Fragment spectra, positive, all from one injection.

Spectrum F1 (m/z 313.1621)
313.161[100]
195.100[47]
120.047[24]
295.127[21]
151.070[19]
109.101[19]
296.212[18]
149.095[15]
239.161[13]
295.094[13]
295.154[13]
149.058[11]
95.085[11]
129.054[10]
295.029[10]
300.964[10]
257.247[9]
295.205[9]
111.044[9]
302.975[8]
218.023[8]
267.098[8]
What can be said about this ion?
Best ion formula, uncertain: C16H25O6+. Retention time: 376 s.

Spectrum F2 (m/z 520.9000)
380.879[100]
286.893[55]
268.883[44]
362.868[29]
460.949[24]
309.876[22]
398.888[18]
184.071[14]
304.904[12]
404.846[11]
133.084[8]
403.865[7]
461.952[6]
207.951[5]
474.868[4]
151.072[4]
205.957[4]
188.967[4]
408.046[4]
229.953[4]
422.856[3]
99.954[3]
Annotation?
Reads as inorganic or metal-containing ion. Confidence 0.80. Retention time: 379 s.

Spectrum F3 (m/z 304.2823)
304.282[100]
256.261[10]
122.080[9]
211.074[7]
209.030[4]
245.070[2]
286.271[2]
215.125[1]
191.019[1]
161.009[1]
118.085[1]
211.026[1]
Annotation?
Neutral losses: H2O to 286.271. By mass alone: 122.080 C4H12NO3+, 118.085 C5H12NO2+. Retention time: 381 s.

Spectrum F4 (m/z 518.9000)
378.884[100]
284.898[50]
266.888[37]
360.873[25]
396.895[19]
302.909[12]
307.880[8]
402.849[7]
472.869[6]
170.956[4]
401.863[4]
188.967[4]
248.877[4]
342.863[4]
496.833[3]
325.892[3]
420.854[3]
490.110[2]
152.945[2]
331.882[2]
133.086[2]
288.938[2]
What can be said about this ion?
Reads as inorganic or metal-containing ion. Confidence 0.80. Retention time: 390 s.

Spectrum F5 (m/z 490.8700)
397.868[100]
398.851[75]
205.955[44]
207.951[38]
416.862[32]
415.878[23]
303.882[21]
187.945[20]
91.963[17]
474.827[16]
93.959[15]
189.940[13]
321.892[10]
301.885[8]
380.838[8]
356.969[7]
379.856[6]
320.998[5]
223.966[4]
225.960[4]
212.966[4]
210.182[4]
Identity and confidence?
Reads as inorganic or metal-containing ion. Confidence 0.80. Retention time: 393 s.

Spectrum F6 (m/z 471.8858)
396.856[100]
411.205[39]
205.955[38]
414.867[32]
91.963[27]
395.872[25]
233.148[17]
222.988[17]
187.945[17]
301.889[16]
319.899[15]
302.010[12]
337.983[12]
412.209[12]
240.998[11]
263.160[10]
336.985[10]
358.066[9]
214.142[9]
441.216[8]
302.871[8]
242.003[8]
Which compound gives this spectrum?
Reads as inorganic or metal-containing ion. Confidence 0.80. Retention time: 394 s.

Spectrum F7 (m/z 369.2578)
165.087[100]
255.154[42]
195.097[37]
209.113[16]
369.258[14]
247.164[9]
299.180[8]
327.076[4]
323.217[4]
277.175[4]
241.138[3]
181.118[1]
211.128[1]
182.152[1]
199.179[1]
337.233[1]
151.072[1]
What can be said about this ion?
Formula candidates: C19H38NaO5+, score 0.11. Retention time: 399 s.

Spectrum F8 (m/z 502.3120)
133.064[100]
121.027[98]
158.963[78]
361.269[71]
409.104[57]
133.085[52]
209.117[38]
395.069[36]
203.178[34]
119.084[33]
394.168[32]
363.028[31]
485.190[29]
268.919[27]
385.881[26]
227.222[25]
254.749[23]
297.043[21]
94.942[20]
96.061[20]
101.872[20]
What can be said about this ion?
Best ion formula, uncertain: C29H44NO6+. Retention time: 402 s.

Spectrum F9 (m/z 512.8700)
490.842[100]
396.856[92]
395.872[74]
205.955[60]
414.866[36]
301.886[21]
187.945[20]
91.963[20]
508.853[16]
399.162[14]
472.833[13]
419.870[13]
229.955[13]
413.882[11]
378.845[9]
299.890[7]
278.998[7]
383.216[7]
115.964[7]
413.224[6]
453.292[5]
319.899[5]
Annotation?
Reads as inorganic or metal-containing ion. Confidence 0.80. Retention time: 403 s.

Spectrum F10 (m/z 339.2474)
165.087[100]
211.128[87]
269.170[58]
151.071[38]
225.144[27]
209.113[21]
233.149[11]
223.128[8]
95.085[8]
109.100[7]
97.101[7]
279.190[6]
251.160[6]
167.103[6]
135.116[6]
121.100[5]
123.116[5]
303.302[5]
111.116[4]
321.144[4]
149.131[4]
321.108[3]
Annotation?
By mass alone: 135.116 C10H15+, 121.100 C9H13+, 109.100 C8H13+, 97.101 C7H13+, 95.085 C7H11+. Formula candidates: C18H36NaO4+, score 0.18. Retention time: 405 s.

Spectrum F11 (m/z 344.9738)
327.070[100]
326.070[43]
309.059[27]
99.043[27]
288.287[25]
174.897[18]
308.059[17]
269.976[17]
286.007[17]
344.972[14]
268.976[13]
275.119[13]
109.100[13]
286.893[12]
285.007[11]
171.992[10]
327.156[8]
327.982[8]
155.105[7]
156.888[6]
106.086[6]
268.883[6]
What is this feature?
By mass alone: 109.100 C8H13+, 99.043 C5H7O2+. Retention time: 420 s.

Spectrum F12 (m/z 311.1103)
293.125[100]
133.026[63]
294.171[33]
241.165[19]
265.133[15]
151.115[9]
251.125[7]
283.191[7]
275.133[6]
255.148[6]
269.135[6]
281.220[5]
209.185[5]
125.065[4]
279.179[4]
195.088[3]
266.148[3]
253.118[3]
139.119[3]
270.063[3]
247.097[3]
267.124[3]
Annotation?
Best ion formula, uncertain: C16H15N4O3+. This scan alone may not settle the call. Much of the strong signal is not assigned to this ion. Retention time: 423 s.

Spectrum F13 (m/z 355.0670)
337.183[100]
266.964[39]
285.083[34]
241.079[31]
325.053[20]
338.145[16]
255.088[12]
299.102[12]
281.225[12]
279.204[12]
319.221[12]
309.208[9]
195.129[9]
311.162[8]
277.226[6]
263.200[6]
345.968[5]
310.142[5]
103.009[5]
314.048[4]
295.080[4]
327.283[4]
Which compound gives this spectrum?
Reads as siloxane background ion. This scan alone may not settle the call. Confidence 0.93. Retention time: 432 s.

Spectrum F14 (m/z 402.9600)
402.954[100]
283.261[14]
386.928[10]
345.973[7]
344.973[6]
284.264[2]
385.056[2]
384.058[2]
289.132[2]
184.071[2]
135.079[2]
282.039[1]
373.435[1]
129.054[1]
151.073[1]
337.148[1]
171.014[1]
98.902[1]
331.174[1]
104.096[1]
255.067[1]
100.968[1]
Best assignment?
Reads as inorganic or metal-containing ion. This scan alone may not settle the call. Confidence 0.78. Retention time: 434 s.

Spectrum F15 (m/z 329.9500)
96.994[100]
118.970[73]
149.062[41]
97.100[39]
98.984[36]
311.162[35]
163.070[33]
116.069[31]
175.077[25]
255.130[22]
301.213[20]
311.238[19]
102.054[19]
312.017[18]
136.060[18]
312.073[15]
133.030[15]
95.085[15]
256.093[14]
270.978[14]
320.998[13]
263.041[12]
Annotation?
By mass alone: 116.069 C5H10NO2+, 102.054 C4H8NO2+, 97.100 C7H13+, 95.085 C7H11+. Retention time: 436 s.

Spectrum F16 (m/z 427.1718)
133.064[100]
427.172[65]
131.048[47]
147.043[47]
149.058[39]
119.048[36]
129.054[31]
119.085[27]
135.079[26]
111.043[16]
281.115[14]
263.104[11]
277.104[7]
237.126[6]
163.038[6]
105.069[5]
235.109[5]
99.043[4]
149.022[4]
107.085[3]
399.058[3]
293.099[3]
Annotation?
Best ion formula, uncertain: C24H27O7+. Another ion of the same compound would help confirm this. Confidence 0.66. Retention time: 438 s.
Peak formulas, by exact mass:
- 427.172 precursor
- 281.115 C18H17O3+
- 277.104 C15H17O5+
- 263.104 C18H15O2+
- 237.126 C17H17O+
- 235.109 C17H15O+
- 163.038 C9H7O3+
- 149.058 C9H9O2+
- 147.043 C9H7O2+
- 135.079 C9H11O+
- 133.064 C9H9O+
- 131.048 C9H7O+
- 129.054 C6H9O3+
- 119.085 C9H11+
- 119.048 C8H7O+
- 111.043 C6H7O2+
- 105.069 C8H9+
- 99.043 C5H7O2+

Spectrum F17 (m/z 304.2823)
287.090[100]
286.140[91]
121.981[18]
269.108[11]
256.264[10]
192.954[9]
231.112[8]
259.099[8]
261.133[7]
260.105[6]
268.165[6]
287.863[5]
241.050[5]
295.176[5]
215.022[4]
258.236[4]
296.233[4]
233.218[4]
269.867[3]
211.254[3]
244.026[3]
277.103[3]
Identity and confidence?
Ion formula C17H38NO3+; adduct and structure open. This scan alone may not settle the call. Much of the strong signal is not assigned to this ion. Retention time: 443 s.

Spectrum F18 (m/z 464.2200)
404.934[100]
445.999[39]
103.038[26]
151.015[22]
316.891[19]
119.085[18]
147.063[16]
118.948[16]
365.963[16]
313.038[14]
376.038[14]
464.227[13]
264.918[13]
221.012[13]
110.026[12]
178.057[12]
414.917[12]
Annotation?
By mass alone: 119.085 C9H11+, 103.038 C4H7O3+. Retention time: 450 s.

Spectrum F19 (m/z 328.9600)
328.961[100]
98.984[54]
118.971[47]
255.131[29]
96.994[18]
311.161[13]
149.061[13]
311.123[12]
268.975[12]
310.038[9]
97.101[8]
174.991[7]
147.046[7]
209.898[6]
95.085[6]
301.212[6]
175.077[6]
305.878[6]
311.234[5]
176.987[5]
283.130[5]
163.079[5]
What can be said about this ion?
By mass alone: 97.101 C7H13+, 95.085 C7H11+. Retention time: 455 s.

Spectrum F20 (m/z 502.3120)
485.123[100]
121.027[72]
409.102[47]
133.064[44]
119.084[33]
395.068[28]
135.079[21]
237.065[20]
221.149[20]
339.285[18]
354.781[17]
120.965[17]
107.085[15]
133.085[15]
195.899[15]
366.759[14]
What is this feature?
By mass alone: 135.079 C9H11O+, 133.085 C6H13O3+, 119.084 C9H11+. Commonly read as 133.085 (polyethylene glycol unit), though other structures fit. Retention time: 462 s.

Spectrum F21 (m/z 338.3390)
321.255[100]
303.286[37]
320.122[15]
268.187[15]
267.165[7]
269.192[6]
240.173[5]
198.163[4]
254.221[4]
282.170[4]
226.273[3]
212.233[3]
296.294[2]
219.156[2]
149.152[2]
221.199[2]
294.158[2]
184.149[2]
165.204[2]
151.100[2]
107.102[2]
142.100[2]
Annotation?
Ion formula C22H44NO+; adduct and structure open. This scan alone may not settle the call. Much of the strong signal is not assigned to this ion. Retention time: 479 s.

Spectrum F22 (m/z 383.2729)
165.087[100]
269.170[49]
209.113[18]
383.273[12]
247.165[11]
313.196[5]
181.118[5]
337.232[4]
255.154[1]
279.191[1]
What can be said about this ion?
Formula candidates: C20H40NaO5+, score 0.09. Retention time: 480 s.

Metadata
Species: Homo sapiens
Instrument: LTQ Orbitrap Velos
Preparation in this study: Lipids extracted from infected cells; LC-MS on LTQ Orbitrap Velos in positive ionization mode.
Strain: 2B4
Material: cells
Dose: MOI 5
Method: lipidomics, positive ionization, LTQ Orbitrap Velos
Treatment: icSARS-CoV delta ORF6 mutant infection
Time: 72 h post-infection
Dataset: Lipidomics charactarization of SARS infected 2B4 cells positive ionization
